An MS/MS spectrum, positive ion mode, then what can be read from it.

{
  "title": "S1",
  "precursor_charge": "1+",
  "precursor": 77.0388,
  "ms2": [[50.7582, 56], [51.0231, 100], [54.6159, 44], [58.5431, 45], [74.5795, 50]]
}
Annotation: Ion formula C6H5+; adduct and structure open. Another ion of the same compound would help confirm this. Much of the strong signal is not assigned to this ion. Retention time: 5.3 min. Collision energy 35.

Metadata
MS platform: Thermo Orbitrap ID-X tribrid
Run type: pooled QC
Sample metadata: material: Blood (plasma); chromatography: Reversed phase; Thermo Accucore C18 (100 2.1mm, 2.6um)
Study: Metabolomics of COVID patients
